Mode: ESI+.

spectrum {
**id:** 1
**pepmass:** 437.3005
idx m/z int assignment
1 437.300 9 C24H41N2O5+ (precursor)
2 340.229 6
3 339.227 16 C18H31N2O4+ (loss of C6H10O)
4 321.219 4
5 277.199 4
6 276.196 27 C17H26NO2+
7 275.213 4 C17H27N2O+
8 267.207 34 C15H27N2O2+
9 205.175 6
10 204.175 31 C14H22N+
11 194.117 13 C11H16NO2+
12 185.134 4
13 180.099 5
14 171.102 4 C9H15O3+
15 168.102 7 C9H14NO2+
16 145.084 14
17 144.081 100 C10H10N+
18 143.071 5 C7H11O3+
19 138.128 5 C9H16N+
20 130.065 4
21 125.097 5 C8H13O+
22 117.071 5 C9H9+
}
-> C24H41N2O5+; most likely C24H40N2O5 as [M+H]+. No structure assigned. RT 7.1 min.

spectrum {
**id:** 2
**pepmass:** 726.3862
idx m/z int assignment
1 726.387 100 C41H52N5O7+ (precursor)
2 708.376 20 C41H50N5O6+ (loss of H2O)
3 667.368 17
4 666.369 36 C39H48N5O5+ (loss of C2H4O2)
5 602.304 20
6 601.301 46
7 599.284 30
8 595.351 24
9 587.276 19
10 584.293 22 C38H38N3O3+
11 583.293 19
12 542.283 45
13 541.281 91 C32H37N4O4+
14 431.277 31
15 430.271 24
16 417.202 23
17 416.196 71
18 309.122 26 C18H17N2O3+
19 305.185 31 C17H25N2O3+
20 293.186 18 C16H25N2O3+
21 181.104 28
22 180.101 92
}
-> Ion formula probably C41H52N5O7+. RT 7.1 min.

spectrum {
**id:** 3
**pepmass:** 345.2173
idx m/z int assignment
1 345.217 19 C20H29N2O3+ (precursor)
2 327.204 7 C20H27N2O2+ (loss of H2O)
3 300.197 7 C19H26NO2+ (loss of CH3NO)
4 286.201 18
5 285.198 100 C18H25N2O+ (loss of C2H4O2)
6 284.202 31 C19H26NO+ (loss of CH3NO2)
7 240.233 15
8 219.074 15 C11H11N2O3+
9 216.065 12 C12H10NO3+
10 206.068 9
11 205.063 8
12 201.065 9 C11H9N2O2+
13 187.086 10 C11H11N2O+
14 185.075 8
15 184.076 23 C12H10NO+
16 172.039 13 C10H6NO2+
17 162.059 9
18 161.072 12 C9H9N2O+
19 160.064 13
20 147.056 15 C8H7N2O+
21 146.060 26 C9H8NO+
22 130.066 8 C9H8N+
}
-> C20H29N2O3+; most likely C20H28N2O3 as [M+H]+. No structure assigned. RT 7.2 min.

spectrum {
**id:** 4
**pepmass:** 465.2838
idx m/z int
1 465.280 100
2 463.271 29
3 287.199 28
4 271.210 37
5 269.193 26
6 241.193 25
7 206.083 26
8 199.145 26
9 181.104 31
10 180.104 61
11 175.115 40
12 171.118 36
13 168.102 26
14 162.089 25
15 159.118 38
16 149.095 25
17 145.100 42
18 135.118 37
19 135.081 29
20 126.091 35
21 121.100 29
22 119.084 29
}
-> Ion formula probably C26H41O7+. A better scan would help confirm this. RT 7.2 min.

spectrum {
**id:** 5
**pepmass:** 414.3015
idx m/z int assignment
1 399.328 28
2 381.313 86
3 269.227 27 C20H29+
4 255.209 40 C19H27+
5 253.196 26 C19H25+
6 245.189 38 C17H25O+
7 227.178 30 C17H23+
8 215.179 28 C16H23+
9 211.148 32 C16H19+
10 201.166 28
11 185.133 35 C14H17+
12 180.102 52
13 177.127 40 C12H17O+
14 173.133 46 C13H17+
15 161.132 37 C12H17+
16 159.118 100 C12H15+
17 157.103 33
18 149.132 33 C11H17+
19 147.117 31 C11H15+
20 145.101 41 C11H13+
21 133.101 38 C10H13+
22 107.086 54 C8H11+
}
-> Ion formula probably C26H40NO3+. RT 7.3 min.

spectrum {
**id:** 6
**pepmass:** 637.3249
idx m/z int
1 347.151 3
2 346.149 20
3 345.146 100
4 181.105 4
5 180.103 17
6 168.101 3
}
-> Ion formula probably C34H45N4O8+. RT 7.3 min.

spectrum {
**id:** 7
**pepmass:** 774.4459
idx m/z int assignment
1 774.452 5
2 650.361 5 C40H48N3O5+
3 649.365 8
4 589.303 5 C33H41N4O6+
5 485.283 11
6 485.230 5
7 484.281 31
8 483.271 7
9 482.267 25
10 360.199 5
11 359.195 14
12 358.189 23
13 357.184 51
14 305.184 10
15 304.175 7
16 303.171 33 C17H23N2O3+
17 293.187 11
18 257.168 5
19 181.106 8
20 180.102 100
21 168.104 5
22 126.094 5
}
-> Ion formula probably C43H60N5O8+. RT 7.3 min.

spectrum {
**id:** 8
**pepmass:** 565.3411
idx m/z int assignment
1 563.357 8
2 315.169 4 C18H23N2O3+
3 305.190 6 C22H25O+
4 293.208 4
5 293.185 4
6 292.175 4
7 291.172 16
8 275.174 5 C16H23N2O2+
9 273.160 14 C16H21N2O2+
10 261.160 13 C15H21N2O2+
11 247.183 4
12 245.167 4
13 181.106 10
14 180.102 100
15 168.101 7 C9H14NO2+
16 166.087 6 C9H12NO2+
17 150.092 9 C9H12NO+
18 148.078 4
19 136.114 4
20 126.096 4
21 122.096 10 C8H12N+
22 108.081 5 C7H10N+
}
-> Ion formula probably C32H45N4O5+. A better scan would help confirm this. RT 7.3 min.

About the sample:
Listed for the study as a whole: Homo sapiens, Rattus norvegicus
Instrument: maXis
Preparation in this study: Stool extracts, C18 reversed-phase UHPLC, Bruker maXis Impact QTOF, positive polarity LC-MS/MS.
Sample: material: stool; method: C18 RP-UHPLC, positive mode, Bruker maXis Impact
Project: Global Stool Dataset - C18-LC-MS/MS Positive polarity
